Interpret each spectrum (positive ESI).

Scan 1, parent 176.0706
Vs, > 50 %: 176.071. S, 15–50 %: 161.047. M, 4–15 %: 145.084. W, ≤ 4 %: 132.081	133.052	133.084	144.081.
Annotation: Likely formula C10H9NO2 ([M+H]+, ion C10H10NO2+). (p = 0.82). Retention time: 1.5 min.

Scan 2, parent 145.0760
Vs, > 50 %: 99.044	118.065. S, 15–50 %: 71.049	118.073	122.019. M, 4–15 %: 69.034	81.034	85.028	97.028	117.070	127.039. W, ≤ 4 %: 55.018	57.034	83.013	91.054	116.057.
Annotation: Losses from the precursor: HCN to 118.065. Low-mass fragments fit 118.065 C8H8N+, 117.070 C9H9+. Retention time: 1.5 min.

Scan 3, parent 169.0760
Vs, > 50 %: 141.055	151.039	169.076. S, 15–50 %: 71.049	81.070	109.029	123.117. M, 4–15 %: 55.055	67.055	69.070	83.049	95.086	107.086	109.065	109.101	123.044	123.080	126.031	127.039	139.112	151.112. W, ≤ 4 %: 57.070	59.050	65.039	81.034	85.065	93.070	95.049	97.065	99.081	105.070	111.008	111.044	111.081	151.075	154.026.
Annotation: Low-mass fragments fit 107.086 C8H11+, 95.086 C7H11+, 67.055 C5H7+. Retention time: 1.7 min.

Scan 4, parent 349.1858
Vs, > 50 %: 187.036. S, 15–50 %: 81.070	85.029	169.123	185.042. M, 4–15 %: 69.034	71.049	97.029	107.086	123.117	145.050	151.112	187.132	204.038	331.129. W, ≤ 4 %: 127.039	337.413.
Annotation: Losses from the precursor: C6H12O6 to 169.123. Peaks explained: 169.123 C10H17O2+, 85.029 C4H5O2+, 81.070 C6H9+. Best ion formula, uncertain: C16H29O8+. Retention time: 1.7 min.

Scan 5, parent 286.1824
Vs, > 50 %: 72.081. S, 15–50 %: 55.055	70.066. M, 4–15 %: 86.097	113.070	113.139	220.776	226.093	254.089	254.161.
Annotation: Low-mass fragments fit 86.097 C5H12N+, 72.081 C4H10N+, 70.066 C4H8N+, 55.055 C4H7+. Often a marker: 70.066 (proline immonium); isomers are possible. Retention time: 1.8 min.

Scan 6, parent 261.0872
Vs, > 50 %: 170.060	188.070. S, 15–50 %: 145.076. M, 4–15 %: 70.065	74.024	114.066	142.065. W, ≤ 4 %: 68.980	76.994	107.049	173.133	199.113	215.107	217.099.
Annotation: Likely O=C(O)C1Cc2c([nH]c3ccccc23)C(C(=O)O)N1 (C13H12N2O4, [M+H]+). (p = 0.72). Retention time: 1.5 min.
Ranked candidates for C13H12N2O4 [M+H]+: O=C(O)C1Cc2c([nH]c3ccccc23)C(C(=O)O)N1, p=72%; something else, p=28%

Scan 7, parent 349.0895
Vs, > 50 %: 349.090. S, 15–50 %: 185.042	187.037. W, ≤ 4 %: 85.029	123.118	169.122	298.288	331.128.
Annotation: Losses from the precursor: C6H10O5 to 187.037. Tentatively O=C(O)C=Cc1ccc(OC2OC(CO)C(O)C(O)C2O)cc1 or a related isomer (C15H18O8, [M+Na]+). (p = 0.64). Retention time: 1.6 min.
Ranked candidates for C15H18O8 [M+Na]+: O=C(O)C=Cc1ccccc1OC1OC(CO)C(O)C(O)C1O, p=16%; O=C(C=Cc1ccccc1O)OC1OC(CO)C(O)C(O)C1O, p=10%; O=C(O)C=Cc1ccc(OC2OC(CO)C(O)C(O)C2O)cc1, p=5%; Coumaroyl Hexoside, O=C(C=Cc1ccc(O)cc1)OC1OC(CO)C(O)C(O)C1O, p=3%; something else, p=66%

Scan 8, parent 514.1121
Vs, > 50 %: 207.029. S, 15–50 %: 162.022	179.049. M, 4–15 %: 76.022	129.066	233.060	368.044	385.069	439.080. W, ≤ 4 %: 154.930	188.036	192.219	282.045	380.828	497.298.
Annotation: Best ion formula, uncertain: C20H24N3O11S+. (p = 0.66). Retention time: 1.4 min.

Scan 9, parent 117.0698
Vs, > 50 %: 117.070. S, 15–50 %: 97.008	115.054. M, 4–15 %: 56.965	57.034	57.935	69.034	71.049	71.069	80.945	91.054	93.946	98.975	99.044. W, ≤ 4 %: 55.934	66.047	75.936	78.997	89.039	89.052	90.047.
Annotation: Losses from the precursor: C2H4 to 89.039. The ion is C9H9+. May be an in-source fragment. Retention time: 1.5 min.

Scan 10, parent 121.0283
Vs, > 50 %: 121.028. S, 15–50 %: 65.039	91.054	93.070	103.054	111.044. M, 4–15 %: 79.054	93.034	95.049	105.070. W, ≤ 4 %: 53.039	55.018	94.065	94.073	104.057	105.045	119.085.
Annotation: Losses from the precursor: CO to 93.034. The ion is C7H5O2+. Retention time: 1.3 min.

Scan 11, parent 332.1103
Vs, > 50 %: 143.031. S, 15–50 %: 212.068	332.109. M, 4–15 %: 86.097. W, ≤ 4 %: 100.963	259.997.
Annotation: Assigned ions: 212.068 C11H11NNaO2+, 143.031 C4H8NaO4+, 86.097 C5H12N+. Best ion formula, uncertain: C15H19NNaO6+. (p = 0.85). Retention time: 1.5 min.
Ranked candidates for C15H19NO6 [M+Na]+: Cn1cc(OC2OC(CO)C(O)C(O)C2O)c2ccccc21, p=13%; something else, p=87%

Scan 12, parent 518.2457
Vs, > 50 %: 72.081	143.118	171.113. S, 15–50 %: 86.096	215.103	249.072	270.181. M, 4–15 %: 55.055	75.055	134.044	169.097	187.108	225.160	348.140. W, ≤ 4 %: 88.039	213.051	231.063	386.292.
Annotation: Low-mass fragments fit 171.113 C8H15N2O2+, 169.097 C8H13N2O2+, 143.118 C7H15N2O+, 86.096 C5H12N+, 75.055 C2H7N2O+, 72.081 C4H10N+. Often a marker: 86.096 (leucine or isoleucine immonium); isomers are possible. Candidate ion formulas, none certain: C21H36N5O10+ 0.20. Retention time: 1.4 min.

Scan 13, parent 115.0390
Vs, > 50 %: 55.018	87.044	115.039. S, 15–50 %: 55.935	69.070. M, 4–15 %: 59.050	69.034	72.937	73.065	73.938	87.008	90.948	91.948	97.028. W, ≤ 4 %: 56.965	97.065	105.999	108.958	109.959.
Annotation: Losses from the precursor: CO to 87.044, C2H4O2 to 55.018. Fragments: 87.044 C4H7O2+, 69.034 C4H5O+, 59.050 C3H7O+, 55.018 C3H3O+. Likely formula C5H6O3 ([M+H]+, ion C5H7O3+). (p = 0.77). Retention time: 1.7 min.

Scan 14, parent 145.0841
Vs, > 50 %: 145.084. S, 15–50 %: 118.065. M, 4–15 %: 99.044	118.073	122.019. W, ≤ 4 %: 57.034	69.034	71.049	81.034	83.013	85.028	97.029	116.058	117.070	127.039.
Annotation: Losses from the precursor: HCN to 118.073. Best ion formula, uncertain: C10H10N+. What was isolated is the M+1 isotope of that ion. Retention time: 1.6 min.

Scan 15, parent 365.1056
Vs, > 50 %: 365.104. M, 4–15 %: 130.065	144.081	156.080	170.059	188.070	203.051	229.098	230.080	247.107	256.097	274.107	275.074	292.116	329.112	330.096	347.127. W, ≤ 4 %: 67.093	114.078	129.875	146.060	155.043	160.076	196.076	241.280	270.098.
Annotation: Low-mass fragments fit 146.060 C9H8NO+, 144.081 C10H10N+, 130.065 C9H8N+. Often a marker: 130.065 (indole methylene); isomers are possible. Retention time: 1.4 min.

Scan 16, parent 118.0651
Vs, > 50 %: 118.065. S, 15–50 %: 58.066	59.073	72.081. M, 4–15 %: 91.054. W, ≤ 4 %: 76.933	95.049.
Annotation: Losses from the precursor: HCN to 91.054. The ion is C8H8N+. Retention time: 1.7 min.

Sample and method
Source given for the study: environmental samples
Mass spectrometer: Q Exactive
Method: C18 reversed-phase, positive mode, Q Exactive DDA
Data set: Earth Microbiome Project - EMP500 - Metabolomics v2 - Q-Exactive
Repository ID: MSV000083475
